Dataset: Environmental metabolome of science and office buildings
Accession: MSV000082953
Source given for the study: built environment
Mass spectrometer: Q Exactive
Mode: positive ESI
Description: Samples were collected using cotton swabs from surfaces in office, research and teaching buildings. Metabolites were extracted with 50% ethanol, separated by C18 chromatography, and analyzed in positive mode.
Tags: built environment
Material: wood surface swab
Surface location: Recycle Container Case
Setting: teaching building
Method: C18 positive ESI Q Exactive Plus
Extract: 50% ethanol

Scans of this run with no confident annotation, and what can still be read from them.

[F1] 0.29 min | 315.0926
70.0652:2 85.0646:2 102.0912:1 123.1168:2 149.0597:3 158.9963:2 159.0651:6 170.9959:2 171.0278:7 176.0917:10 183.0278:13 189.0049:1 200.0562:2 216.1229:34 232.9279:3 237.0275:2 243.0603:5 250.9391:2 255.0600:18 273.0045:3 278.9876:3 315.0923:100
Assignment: Ion C7H16KN8O4+, likely [M+K]+ of C7H16N8O4; structure open. This ion alone may not settle the call. (p = 0.81).
Fragment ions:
- 315.0923: C7H16KN8O4+ (precursor)
- 255.0600: C6H12KN6O3+
- 183.0278: C4H8KN4O2+

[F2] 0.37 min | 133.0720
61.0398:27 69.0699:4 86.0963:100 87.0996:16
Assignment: Ion formula C3H9N4O2+; adduct and structure open. Possibly formed in the source. Much of the strong signal is not assigned to this ion.

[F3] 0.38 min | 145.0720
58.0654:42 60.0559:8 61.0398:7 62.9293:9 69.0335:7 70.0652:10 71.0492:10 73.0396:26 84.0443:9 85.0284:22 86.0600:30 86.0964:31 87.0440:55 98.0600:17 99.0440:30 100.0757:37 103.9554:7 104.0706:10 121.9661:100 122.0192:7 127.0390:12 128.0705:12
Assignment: Best ion formula, uncertain: C4H9N4O2+. Possibly formed in the source.
